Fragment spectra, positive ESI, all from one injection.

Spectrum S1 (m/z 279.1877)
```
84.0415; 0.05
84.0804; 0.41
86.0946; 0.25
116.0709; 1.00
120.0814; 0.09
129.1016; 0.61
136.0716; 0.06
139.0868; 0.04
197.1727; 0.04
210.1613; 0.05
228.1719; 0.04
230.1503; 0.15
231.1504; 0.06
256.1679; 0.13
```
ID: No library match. No confident formula. By mass alone: 120.0814 C8H10N+, 84.0804 C5H10N+. It comes off at 116 s.

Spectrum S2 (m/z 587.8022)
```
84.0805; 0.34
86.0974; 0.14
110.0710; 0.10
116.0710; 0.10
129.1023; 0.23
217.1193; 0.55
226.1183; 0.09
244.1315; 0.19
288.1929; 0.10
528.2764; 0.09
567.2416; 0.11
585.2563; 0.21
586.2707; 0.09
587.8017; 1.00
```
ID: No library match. No confident formula. By mass alone: 116.0710 C5H10NO2+, 110.0710 C5H8N3+, 86.0974 C5H12N+, 84.0805 C5H10N+. It comes off at 114 s.

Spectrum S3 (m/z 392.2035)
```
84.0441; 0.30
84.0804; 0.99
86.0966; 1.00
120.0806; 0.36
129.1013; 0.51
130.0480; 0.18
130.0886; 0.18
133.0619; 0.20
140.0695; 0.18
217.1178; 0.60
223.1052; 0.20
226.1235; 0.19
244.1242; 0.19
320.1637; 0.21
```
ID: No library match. No confident formula. By mass alone: 120.0806 C8H10N+, 86.0966 C5H12N+, 84.0804 C5H10N+, 84.0441 C4H6NO+. It comes off at 118 s.

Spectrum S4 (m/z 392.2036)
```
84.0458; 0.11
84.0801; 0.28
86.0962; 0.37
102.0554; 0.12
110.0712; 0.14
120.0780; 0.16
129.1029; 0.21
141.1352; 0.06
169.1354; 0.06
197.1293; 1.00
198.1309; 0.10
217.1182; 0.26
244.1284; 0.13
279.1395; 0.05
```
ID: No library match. Formula candidates: C16H30N3O8+, score 0.13. By mass alone: 129.1029 C6H13N2O+, 102.0554 C4H8NO2+, 86.0962 C5H12N+, 84.0801 C5H10N+. It comes off at 115 s.

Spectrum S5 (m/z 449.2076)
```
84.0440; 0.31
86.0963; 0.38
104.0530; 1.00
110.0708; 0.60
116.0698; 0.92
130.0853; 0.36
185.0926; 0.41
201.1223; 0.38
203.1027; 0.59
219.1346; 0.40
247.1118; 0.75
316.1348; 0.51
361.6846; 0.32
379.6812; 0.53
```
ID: Ion C18H33N4O7S+, likely [M+H]+ of C18H32N4O7S; structure open. A better scan would help confirm this. It comes off at 118 s.
Structure candidates for C18H32N4O7S [M+H]+, most likely first: CSCCC(NC(=O)C(NC(=O)C(N)C(C)O)C(C)O)C(=O)N1CCCC1C(=O)O: 0.24; none of these: 0.76
Annotated peaks: 247.1118 C10H19N2O3S+; 219.1346 C9H19N2O4+; 203.1027 C8H15N2O4+; 201.1223 C9H17N2O3+; 185.0926 C8H13N2O3+; 116.0698 C5H10NO2+; 110.0708 C5H8N3+; 104.0530 C4H10NS+; 86.0963 C5H12N+; 84.0440 C4H6NO+

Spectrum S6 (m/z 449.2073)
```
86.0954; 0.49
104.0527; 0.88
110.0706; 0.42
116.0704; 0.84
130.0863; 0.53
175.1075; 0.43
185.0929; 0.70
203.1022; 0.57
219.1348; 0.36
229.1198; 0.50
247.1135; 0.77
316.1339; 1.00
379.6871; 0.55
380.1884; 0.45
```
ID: Ion C18H33N4O7S+, likely [M+H]+ of C18H32N4O7S; structure open. It comes off at 117 s.
Structure candidates for C18H32N4O7S [M+H]+, most likely first: CSCCC(NC(=O)C(NC(=O)C(N)C(C)O)C(C)O)C(=O)N1CCCC1C(=O)O: 0.37; none of these: 0.63
Annotated peaks: 316.1339 C13H22N3O4S+; 229.1198 C10H17N2O4+; 219.1348 C9H19N2O4+; 203.1022 C8H15N2O4+; 185.0929 C8H13N2O3+; 175.1075 C7H15N2O3+; 130.0863 C6H12NO2+; 116.0704 C5H10NO2+; 110.0706 C5H8N3+; 104.0527 C4H10NS+

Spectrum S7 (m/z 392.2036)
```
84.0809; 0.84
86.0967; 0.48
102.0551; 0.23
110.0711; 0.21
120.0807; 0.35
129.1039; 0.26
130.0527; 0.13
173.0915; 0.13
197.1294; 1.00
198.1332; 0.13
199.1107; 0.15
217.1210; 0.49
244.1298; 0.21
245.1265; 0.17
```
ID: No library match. No confident formula. By mass alone: 173.0915 C7H13N2O3+, 120.0807 C8H10N+, 102.0551 C4H8NO2+, 86.0967 C5H12N+, 84.0809 C5H10N+. It comes off at 116 s.

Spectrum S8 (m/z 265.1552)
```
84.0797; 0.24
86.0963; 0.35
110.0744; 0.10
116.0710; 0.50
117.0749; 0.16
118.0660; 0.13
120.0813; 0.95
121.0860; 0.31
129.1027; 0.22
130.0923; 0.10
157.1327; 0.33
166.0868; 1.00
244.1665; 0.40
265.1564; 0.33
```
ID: Ion C14H21N2O3+, likely [M+H]+ of C14H20N2O3; structure open. Class: Carboxylic acids and derivatives. It comes off at 114 s.
Structure candidates for C14H20N2O3 [M+H]+, most likely first: 2-(5-aminopentanoylamino)-3-phenylpropanoic acid, NCCCCC(=O)NC(Cc1ccccc1)C(=O)O: 0.29; Valylphenylalanine, CC(C)C(N)C(=O)NC(Cc1ccccc1)C(=O)O: 0.08; Phenamide, CC(C)(N)CC(=O)NC(Cc1ccccc1)C(=O)O: 0.07; 2-(4-aminopentanoylamino)-3-phenylpropanoic acid, CC(N)CCC(=O)NC(Cc1ccccc1)C(=O)O: 0.05; none of these: 0.51
Annotated peaks: 265.1564 precursor; 166.0868 C9H12NO2+ (C5H9NO lost); 157.1327 C8H17N2O+; 129.1027 C6H13N2O+; 120.0813 C8H10N+; 118.0660 C8H8N+; 116.0710 C5H10NO2+; 86.0963 C5H12N+

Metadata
Species: Escherichia coli
MS platform: maXis 4G
Preparation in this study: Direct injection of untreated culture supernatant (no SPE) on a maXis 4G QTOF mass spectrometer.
Run details: material: culture supernatant; extract: untreated, no SPE; method: direct injection, maXis 4G; setting: American Gut bloom isolates
Data set: AMG Bloom Attack untreated supernatant
Repository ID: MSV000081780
